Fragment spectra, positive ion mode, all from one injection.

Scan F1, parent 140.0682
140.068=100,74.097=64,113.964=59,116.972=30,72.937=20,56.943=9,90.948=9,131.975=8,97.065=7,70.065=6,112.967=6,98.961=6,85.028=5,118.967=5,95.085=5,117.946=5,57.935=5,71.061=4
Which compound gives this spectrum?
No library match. Formula: undetermined. Fragments with one fitting formula: 71.061 C3H7N2+, 70.065 C4H8N+. Elutes at 342 s.

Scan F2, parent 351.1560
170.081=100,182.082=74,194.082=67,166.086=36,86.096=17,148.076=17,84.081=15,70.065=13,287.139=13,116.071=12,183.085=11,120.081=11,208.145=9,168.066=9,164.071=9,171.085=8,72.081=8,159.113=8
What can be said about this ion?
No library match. Tentative formulas, best first: C17H23N2O6+ 0.58. Top candidate: [M+H]+ of C17H22N2O6. If C17H23N2O6+: assigned ions: 287.139 C16H19N2O3+, 194.082 C10H12NO3+, 182.082 C9H12NO3+, 170.081 C8H12NO3+, 168.066 C8H10NO3+, 166.086 C9H12NO2+, 164.071 C9H10NO2+, 159.113 C7H15N2O2+, 148.076 C9H10NO+, 120.081 C8H10N+, 116.071 C5H10NO2+, 86.096 C5H12N+, 84.081 C5H10N+, 72.081 C4H10N+, 70.065 C4H8N+. Precursor loses C8H13NO5 to 148.076. Elutes at 149 s.

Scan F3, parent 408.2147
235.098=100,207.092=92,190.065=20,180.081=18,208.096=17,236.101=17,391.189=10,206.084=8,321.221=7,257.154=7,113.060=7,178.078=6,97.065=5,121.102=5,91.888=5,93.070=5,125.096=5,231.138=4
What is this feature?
C21H26N7O2+; most likely C21H22N6O2 as [M+NH4]+. No structure assigned. Elutes at 225 s.
Assigned peaks: 391.189 C21H23N6O2+ (loss of NH3); 235.098 C14H11N4+; 231.138 C15H19O2+; 207.092 C14H11N2+; 190.065 C14H8N+; 180.081 C13H10N+; 125.096 C8H13O+; 121.102 C9H13+; 113.060 C6H9O2+; 97.065 C6H9O+; 93.070 C7H9+

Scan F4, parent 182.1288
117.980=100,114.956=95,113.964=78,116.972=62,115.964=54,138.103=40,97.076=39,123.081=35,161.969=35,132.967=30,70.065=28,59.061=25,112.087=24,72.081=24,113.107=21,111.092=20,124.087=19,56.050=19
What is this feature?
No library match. Formula: undetermined. Fragments with one fitting formula: 138.103 C7H12N3+, 124.087 C6H10N3+, 123.081 C8H11O+, 113.107 C6H13N2+, 112.087 C5H10N3+, 111.092 C6H11N2+, 97.076 C5H9N2+, 72.081 C4H10N+, 70.065 C4H8N+, 59.061 C2H7N2+, 56.050 C3H6N+. Elutes at 446 s.

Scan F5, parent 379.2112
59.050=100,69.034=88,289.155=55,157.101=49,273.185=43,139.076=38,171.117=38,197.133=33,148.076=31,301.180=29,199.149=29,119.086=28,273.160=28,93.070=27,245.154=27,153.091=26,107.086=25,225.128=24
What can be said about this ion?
Tentative composition C21H31O6+. Elutes at 204 s.
Assigned peaks: 301.180 C19H25O3+ (loss of C2H6O3); 273.185 C18H25O2+; 245.154 C16H21O2+; 199.149 C15H19+; 197.133 C15H17+; 171.117 C13H15+; 157.101 C12H13+; 153.091 C9H13O2+; 139.076 C8H11O2+; 119.086 C9H11+; 107.086 C8H11+; 93.070 C7H9+; 69.034 C4H5O+; 59.050 C3H7O+

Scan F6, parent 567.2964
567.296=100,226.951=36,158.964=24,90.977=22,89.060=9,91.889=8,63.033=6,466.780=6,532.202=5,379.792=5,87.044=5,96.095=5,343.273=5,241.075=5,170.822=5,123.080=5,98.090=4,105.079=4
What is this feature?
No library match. Formula: undetermined. Fragments with one fitting formula: 123.080 C8H11O+, 89.060 C4H9O2+, 87.044 C4H7O2+. Elutes at 365 s.

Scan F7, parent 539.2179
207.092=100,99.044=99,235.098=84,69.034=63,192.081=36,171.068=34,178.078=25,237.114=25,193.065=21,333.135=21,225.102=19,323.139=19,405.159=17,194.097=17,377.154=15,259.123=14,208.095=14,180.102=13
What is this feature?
Tentative composition C24H35N4O8S+. Another ion of the same compound would help confirm this. Elutes at 244 s.
Assigned peaks: 377.154 C19H25N2O4S+; 333.135 C18H21O6+; 237.114 C14H13N4+; 235.098 C14H11N4+; 193.065 C14H9O+; 180.102 C10H14NO2+; 171.068 C11H9NO+•; 99.044 C5H7O2+; 69.034 C4H5O+

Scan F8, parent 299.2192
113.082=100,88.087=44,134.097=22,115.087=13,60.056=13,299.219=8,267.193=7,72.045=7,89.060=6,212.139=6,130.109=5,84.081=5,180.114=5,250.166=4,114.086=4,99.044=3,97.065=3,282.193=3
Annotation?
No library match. Tentative formulas, best first: C13H27N6O2+ 0.12. Fragments with one fitting formula: 134.097 C9H12N+, 113.082 C4H9N4+, 89.060 C4H9O2+, 88.087 C3H10N3+, 84.081 C5H10N+, 72.045 C3H6NO+. Elutes at 164 s.

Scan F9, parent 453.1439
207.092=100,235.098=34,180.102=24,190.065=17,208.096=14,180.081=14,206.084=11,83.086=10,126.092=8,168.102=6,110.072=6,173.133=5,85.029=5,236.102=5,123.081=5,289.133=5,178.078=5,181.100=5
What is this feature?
C22H22ClN6O3+; most likely C22H21ClN6O3 as [M+H]+. No structure assigned. Elutes at 212 s.
Assigned peaks: 289.133 C19H17N2O+; 235.098 C14H11N4+; 207.092 C14H11N2+; 206.084 C14H10N2+•; 190.065 C14H8N+; 181.100 C14H13+; 180.081 C13H10N+; 173.133 C13H17+; 168.102 C9H14NO2+; 126.092 C7H12NO+; 123.081 C8H11O+; 110.072 C5H8N3+; 85.029 C4H5O2+; 83.086 C6H11+

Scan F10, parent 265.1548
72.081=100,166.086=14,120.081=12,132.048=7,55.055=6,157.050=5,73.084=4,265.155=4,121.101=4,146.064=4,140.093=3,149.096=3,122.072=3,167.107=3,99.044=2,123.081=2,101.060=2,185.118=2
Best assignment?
[M+H]+ of C14H20N2O3; a weak lead is Valylphenylalanine, CC(C)C(N)C(=O)NC(Cc1ccccc1)C(=O)O or something close to it. Class: Carboxylic acids and derivatives. Elutes at 162 s.
Assigned peaks: 265.155 C14H21N2O3+ precursor; 166.086 C9H12NO2+ (loss of C5H9NO); 121.101 C9H13+; 120.081 C8H10N+; 72.081 C4H10N+; 55.055 C4H7+
Ranked candidates for C14H20N2O3 [M+H]+: Valylphenylalanine, CC(C)C(N)C(=O)NC(Cc1ccccc1)C(=O)O, p=47%; none of these, p=53%

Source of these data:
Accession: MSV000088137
